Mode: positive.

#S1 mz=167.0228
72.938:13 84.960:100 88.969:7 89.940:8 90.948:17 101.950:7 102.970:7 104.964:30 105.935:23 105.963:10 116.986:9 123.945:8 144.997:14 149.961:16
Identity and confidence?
Reads as inorganic or metal-containing ion. (p = 0.65). Observed at 1382 s.

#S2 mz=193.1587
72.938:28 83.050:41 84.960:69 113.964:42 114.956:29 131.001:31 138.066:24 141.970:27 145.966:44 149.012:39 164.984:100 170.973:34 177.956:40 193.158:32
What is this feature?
Best ion formula, uncertain: C13H21O+. Much of the strong signal is not assigned to this ion. Observed at 1387 s.

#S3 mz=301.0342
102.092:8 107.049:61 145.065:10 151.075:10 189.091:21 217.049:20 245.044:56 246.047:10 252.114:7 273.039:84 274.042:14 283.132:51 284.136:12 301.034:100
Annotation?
C15H9O7+; most likely C15H8O7 as [M+H]+. No structure assigned. Observed at 1389 s.

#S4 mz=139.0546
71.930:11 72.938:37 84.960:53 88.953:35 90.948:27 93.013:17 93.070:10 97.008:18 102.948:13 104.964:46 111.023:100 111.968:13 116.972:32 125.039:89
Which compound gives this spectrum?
Neutral losses: C2H4 to 111.023, C3H6 to 97.008, C2H6O to 93.013. Observed at 1390 s.

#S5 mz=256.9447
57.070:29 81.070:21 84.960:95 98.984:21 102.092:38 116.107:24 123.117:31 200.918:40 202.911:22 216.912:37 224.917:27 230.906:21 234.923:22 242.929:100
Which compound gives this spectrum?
No annotation. Observed at 1391 s.

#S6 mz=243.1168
81.070:4 83.086:4 84.960:12 102.092:7 165.070:63[C13H9+ loss of C6H6] 166.073:8 200.919:6 214.934:4 216.912:6 224.919:4 228.093:11[C18H12+•] 229.076:5 234.924:4 243.117:100[C19H15+ precursor]
Identity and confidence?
[M+H-H2O]+ of C19H16O; best candidate, uncertain: Triphenylmethanol, OC(c1ccccc1)(c1ccccc1)c1ccccc1. (p = 0.56). Observed at 1396 s.
Chance of each structure: Triphenylmethanol, OC(c1ccccc1)(c1ccccc1)c1ccccc1 as [M+H-H2O]+: 0.56; 9-phenyl-9H-fluorene, c1ccc(C2c3ccccc3-c3ccccc32)cc1 as [M+H]+: 0.03; not listed: 0.41

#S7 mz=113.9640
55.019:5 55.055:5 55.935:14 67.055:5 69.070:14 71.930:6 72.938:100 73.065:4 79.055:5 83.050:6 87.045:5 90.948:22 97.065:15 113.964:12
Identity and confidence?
Reads as iron adduct ion (FeC2H4NO+). (p = 0.95). Observed at 1397 s.

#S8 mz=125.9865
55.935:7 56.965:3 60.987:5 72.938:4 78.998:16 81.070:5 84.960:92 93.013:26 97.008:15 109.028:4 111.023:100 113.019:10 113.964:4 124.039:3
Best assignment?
Reads as calcium adduct ion (CaC3H4NO2+). (p = 0.60). Observed at 1400 s.

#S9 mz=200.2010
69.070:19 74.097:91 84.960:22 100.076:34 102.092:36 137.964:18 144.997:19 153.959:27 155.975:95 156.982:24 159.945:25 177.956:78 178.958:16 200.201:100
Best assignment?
Composition C12H26NO+; not identified further. Observed at 1400 s.

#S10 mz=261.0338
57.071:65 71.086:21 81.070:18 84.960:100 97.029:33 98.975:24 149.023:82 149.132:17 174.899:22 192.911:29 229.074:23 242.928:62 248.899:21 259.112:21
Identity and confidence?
Fragments with one fitting formula: 149.023 C8H5O3+. Commonly read as 149.023 (phthalate), though other structures fit. Observed at 1401 s.

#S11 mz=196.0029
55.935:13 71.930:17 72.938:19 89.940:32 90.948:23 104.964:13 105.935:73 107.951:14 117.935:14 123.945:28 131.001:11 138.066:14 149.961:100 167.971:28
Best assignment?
Reads as inorganic or metal-containing ion. (p = 0.80). Observed at 1403 s.

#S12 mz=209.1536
56.965:26 83.050:25[C5H7O+ loss of C8H14O] 84.960:41 95.086:32[C7H11+ loss of C6H10O2] 107.086:28[C8H11+ loss of C5H10O2] 109.065:68[C7H9O+ loss of C6H12O] 131.001:81 133.101:23[C10H13+ loss of C3H8O2] 149.012:100 151.111:34[C10H15O+ loss of C3H6O] 177.007:71 191.143:37[C13H19O+ loss of H2O] 207.064:31 209.153:80[C13H21O2+ precursor]
Best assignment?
C13H21O2+; most likely C13H20O2 as [M+H]+. No structure assigned. (p = 0.73). Observed at 1403 s.

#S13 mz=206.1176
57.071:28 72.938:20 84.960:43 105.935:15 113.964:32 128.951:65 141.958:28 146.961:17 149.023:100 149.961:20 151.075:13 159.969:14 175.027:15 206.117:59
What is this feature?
Best ion formula, uncertain: C12H16NO2+. This ion alone may not settle the call. Much of the strong signal is not assigned to this ion. Observed at 1403 s.

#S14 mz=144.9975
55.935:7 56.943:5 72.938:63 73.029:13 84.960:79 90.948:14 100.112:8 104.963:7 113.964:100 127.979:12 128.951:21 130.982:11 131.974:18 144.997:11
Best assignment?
Reads as inorganic or metal-containing ion. (p = 0.80). Observed at 1403 s.

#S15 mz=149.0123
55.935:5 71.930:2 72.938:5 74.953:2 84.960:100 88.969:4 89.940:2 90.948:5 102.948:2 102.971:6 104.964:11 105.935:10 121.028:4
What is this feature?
Reads as inorganic or metal-containing ion. (p = 0.80). Observed at 1403 s.

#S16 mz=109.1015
55.055:10[C4H7+ loss of C4H6] 56.965:10 67.055:100[C5H7+ loss of C3H6] 69.070:6[C5H9+ loss of C3H4] 72.938:15 78.998:9 79.018:6 79.055:12[C6H7+ loss of C2H6] 81.034:6 81.070:33[C6H9+ loss of C2H4] 90.948:6 93.013:7 97.008:27 109.101:77[C8H13+ precursor]
Best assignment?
Best ion formula, uncertain: C8H13+. (p = 0.70). Observed at 1403 s.

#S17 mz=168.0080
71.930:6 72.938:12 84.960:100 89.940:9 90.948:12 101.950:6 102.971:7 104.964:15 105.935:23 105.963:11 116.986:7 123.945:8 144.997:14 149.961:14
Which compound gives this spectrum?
Reads as inorganic or metal-containing ion. (p = 0.80). Observed at 1404 s.

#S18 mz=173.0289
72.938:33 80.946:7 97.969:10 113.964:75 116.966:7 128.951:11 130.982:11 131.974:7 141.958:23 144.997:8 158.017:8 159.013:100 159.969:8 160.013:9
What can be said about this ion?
Reads as inorganic or metal-containing ion. (p = 0.80). Observed at 1405 s.

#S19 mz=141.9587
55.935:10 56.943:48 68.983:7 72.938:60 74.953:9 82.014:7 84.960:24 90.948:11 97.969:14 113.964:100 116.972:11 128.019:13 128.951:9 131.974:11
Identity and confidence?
Reads as inorganic or metal-containing ion. (p = 0.80). Observed at 1405 s.

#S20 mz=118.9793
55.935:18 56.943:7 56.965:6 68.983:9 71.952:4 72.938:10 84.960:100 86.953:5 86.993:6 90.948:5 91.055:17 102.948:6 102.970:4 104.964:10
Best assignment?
Reads as inorganic or metal-containing ion. (p = 0.80). Observed at 1405 s.

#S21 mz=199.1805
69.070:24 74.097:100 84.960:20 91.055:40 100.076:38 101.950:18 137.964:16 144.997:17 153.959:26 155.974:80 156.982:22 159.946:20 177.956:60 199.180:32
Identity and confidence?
Best ion formula, uncertain: C11H23N2O+. This spectrum alone may not be enough to confirm it. Observed at 1406 s.

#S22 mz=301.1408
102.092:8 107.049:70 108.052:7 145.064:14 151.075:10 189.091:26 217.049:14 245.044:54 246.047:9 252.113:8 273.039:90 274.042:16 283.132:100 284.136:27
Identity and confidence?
Fragments with one fitting formula: 107.049 C7H7O+, 102.092 C5H12NO+. Observed at 1406 s.

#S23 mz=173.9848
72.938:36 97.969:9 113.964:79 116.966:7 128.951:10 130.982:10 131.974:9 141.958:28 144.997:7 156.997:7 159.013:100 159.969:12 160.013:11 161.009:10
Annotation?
Reads as inorganic or metal-containing ion. (p = 0.80). Observed at 1406 s.

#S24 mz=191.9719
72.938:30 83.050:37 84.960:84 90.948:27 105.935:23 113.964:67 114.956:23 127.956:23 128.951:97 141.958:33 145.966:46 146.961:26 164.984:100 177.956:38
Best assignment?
Reads as inorganic or metal-containing ion. (p = 0.80). Observed at 1406 s.

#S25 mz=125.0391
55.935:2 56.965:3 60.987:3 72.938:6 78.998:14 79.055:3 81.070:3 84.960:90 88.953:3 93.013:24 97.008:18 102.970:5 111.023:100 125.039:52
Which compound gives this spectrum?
Neutral losses: C2H4 to 97.008, CH4O to 93.013, C2H6O to 78.998. Observed at 1406 s.

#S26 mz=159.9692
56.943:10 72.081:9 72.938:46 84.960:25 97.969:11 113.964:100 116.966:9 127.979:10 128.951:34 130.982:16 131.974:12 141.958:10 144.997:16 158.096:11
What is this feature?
Reads as inorganic or metal-containing ion. (p = 0.80). Observed at 1406 s.

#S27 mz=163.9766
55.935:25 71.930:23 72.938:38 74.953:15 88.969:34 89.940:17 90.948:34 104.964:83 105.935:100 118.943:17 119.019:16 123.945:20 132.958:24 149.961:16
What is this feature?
Reads as inorganic or metal-containing ion. (p = 0.80). Observed at 1407 s.

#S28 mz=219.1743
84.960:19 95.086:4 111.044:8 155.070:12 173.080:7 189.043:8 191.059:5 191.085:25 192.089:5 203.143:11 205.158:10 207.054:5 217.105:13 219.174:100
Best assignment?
Fragments with one fitting formula: 95.086 C7H11+. Observed at 1407 s.

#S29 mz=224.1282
84.081:32 84.960:59 93.070:27[C7H9+ loss of C5H9NO3] 95.086:29[C7H11+ loss of C5H7NO3] 99.044:57[C5H7O2+ loss of C7H11NO] 107.086:30[C8H11+ loss of C4H7NO3] 123.117:27[C9H15+ loss of C3H3NO3] 130.159:33 149.023:35 165.055:63[C9H9O3+ loss of C3H9N] 180.965:32 183.138:32 208.954:42 224.128:100[C12H18NO3+ precursor]
Which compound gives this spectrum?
Best ion formula, uncertain: C12H18NO3+. (p = 0.84). Observed at 1407 s.

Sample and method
Source: Nelumbo nucifera
Instrument: Q Exactive
Study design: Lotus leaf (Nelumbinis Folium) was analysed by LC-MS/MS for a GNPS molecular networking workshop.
Material: leaf
Method: Q Exactive
Project: Workshop molecular network
Accession: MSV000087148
